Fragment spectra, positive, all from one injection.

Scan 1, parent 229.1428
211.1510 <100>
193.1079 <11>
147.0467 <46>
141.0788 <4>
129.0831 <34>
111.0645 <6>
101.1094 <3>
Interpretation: Ion formula probably C12H21O4+. A better scan would help confirm this. Much of the strong signal is not assigned to this ion. Retention 472 s.

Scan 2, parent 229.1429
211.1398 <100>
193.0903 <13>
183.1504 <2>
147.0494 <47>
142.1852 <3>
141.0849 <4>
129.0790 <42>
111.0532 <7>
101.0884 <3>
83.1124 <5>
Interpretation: Ion formula probably C12H21O4+. Much of the strong signal is not assigned to this ion. Retention 473 s.

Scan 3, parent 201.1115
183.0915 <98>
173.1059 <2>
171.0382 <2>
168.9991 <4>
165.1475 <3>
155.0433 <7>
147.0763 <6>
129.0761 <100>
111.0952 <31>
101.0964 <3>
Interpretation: Ion formula probably C10H17O4+. A better scan would help confirm this. Much of the strong signal is not assigned to this ion. Retention 461 s.

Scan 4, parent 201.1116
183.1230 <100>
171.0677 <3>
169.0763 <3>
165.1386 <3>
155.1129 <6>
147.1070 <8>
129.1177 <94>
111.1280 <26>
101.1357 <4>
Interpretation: Ion formula probably C10H17O4+. A better scan would help confirm this. Much of the strong signal is not assigned to this ion. Retention 464 s.

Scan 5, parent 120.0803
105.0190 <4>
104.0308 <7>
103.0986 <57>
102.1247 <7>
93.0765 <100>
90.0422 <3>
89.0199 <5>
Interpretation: Ion formula probably C8H10N+. A better scan would help confirm this. Much of the strong signal is not assigned to this ion. Retention 489 s.

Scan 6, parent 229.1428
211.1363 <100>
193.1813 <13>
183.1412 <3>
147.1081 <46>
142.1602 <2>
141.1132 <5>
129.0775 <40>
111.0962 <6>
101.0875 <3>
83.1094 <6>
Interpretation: Ion formula probably C12H21O4+. A better scan would help confirm this. Much of the strong signal is not assigned to this ion. Retention 460 s.

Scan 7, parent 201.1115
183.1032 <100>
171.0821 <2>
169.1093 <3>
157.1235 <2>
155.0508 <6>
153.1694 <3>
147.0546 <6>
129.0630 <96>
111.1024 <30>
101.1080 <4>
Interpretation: Ion formula probably C10H17O4+. A better scan would help confirm this. Retention 462 s.

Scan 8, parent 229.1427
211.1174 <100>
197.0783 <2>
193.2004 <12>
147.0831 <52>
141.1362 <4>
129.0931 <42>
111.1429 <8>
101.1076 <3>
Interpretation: Ion formula probably C12H21O4+. A better scan would help confirm this. Much of the strong signal is not assigned to this ion. Retention 467 s.

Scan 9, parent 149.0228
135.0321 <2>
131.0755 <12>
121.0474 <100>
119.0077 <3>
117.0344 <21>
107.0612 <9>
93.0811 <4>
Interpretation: Ion formula probably C8H5O3+. A better scan would help confirm this. Much of the strong signal is not assigned to this ion. Retention 463 s.

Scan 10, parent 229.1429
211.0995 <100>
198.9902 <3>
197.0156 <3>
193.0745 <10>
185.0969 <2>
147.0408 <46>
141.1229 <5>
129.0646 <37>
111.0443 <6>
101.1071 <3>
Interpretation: Ion formula probably C12H21O4+. A better scan would help confirm this. Much of the strong signal is not assigned to this ion. Retention 489 s.

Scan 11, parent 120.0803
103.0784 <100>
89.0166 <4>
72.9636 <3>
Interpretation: Ion formula probably C8H10N+. A better scan would help confirm this. Much of the strong signal is not assigned to this ion. Retention 487 s.

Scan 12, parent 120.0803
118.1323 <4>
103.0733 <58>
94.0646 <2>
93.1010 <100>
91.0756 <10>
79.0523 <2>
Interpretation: Ion formula probably C8H10N+. A better scan would help confirm this. Much of the strong signal is not assigned to this ion. Retention 482 s.

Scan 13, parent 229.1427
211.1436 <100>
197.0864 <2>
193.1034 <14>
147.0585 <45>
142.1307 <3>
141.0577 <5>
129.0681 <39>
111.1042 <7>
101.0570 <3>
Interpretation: Ion formula probably C12H21O4+. A better scan would help confirm this. Much of the strong signal is not assigned to this ion. Retention 464 s.

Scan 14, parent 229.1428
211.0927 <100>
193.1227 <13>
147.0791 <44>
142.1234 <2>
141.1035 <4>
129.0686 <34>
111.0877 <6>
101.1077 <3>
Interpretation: Ion formula probably C12H21O4+. A better scan would help confirm this. Much of the strong signal is not assigned to this ion. Retention 469 s.

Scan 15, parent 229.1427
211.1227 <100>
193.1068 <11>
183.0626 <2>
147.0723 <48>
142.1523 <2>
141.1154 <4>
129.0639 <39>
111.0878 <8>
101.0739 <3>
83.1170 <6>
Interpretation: Ion formula probably C12H21O4+. A better scan would help confirm this. Much of the strong signal is not assigned to this ion. Retention 462 s.

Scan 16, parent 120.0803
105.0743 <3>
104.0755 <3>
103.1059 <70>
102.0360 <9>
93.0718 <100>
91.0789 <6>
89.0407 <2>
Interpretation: Ion formula probably C8H10N+. A better scan would help confirm this. Much of the strong signal is not assigned to this ion. Retention 471 s.

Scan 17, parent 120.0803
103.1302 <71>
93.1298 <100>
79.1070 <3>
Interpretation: Ion formula probably C8H10N+. A better scan would help confirm this. Much of the strong signal is not assigned to this ion. Retention 472 s.

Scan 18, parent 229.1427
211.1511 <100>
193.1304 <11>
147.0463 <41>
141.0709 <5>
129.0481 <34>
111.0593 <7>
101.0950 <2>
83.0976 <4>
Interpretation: Ion formula probably C12H21O4+. A better scan would help confirm this. Much of the strong signal is not assigned to this ion. Retention 463 s.

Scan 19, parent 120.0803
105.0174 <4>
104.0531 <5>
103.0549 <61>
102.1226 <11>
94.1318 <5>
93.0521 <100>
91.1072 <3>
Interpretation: Ion formula probably C8H10N+. A better scan would help confirm this. Much of the strong signal is not assigned to this ion. Retention 484 s.

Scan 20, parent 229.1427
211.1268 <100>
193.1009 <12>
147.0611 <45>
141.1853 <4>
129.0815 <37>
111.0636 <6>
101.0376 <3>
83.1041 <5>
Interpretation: Ion formula probably C12H21O4+. A better scan would help confirm this. Much of the strong signal is not assigned to this ion. Retention 461 s.

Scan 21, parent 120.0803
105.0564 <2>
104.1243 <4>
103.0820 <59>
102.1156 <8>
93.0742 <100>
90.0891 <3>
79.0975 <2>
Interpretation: Ion formula probably C8H10N+. A better scan would help confirm this. Much of the strong signal is not assigned to this ion. Retention 475 s.

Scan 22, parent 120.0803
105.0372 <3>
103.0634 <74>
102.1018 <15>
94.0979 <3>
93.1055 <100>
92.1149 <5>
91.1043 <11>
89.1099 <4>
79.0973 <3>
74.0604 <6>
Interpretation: Ion formula probably C8H10N+. A better scan would help confirm this. Much of the strong signal is not assigned to this ion. Retention 473 s.

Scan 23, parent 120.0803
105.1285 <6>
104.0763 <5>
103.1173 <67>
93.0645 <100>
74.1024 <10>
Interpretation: Ion formula probably C8H10N+. A better scan would help confirm this. Much of the strong signal is not assigned to this ion. Retention 485 s.

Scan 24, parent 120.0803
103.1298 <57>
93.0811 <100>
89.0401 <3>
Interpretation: Ion formula probably C8H10N+. A better scan would help confirm this. Much of the strong signal is not assigned to this ion. Retention 482 s.

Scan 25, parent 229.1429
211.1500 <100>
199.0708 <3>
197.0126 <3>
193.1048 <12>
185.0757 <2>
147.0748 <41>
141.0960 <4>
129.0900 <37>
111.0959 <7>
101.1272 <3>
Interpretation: Ion formula probably C12H21O4+. A better scan would help confirm this. Much of the strong signal is not assigned to this ion. Retention 490 s.

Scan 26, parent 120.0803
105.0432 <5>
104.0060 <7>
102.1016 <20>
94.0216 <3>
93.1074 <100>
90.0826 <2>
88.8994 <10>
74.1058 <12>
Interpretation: Ion formula probably C8H10N+. A better scan would help confirm this. Much of the strong signal is not assigned to this ion. Retention 470 s.

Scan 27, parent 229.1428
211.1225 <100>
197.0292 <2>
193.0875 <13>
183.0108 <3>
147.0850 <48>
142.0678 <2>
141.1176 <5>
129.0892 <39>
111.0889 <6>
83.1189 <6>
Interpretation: Ion formula probably C12H21O4+. A better scan would help confirm this. Much of the strong signal is not assigned to this ion. Retention 470 s.

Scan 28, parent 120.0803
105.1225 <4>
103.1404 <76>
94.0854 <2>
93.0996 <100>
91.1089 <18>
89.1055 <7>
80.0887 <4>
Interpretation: Ion formula probably C8H10N+. A better scan would help confirm this. Much of the strong signal is not assigned to this ion. Retention 478 s.

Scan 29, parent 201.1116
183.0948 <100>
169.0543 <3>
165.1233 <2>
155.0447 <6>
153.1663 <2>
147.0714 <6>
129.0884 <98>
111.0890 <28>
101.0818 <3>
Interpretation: Ion formula probably C10H17O4+. A better scan would help confirm this. Much of the strong signal is not assigned to this ion. Retention 460 s.

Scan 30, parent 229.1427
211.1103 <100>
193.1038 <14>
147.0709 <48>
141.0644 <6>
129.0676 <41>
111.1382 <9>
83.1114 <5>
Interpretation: Ion formula probably C12H21O4+. A better scan would help confirm this. Much of the strong signal is not assigned to this ion. Retention 468 s.

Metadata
Acquired on: LTQ Orbitrap Velos (Thermo Scientific)
Run type: pooled QC
Data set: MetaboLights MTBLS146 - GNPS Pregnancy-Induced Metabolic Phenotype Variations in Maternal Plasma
Tags: Homo sapiens
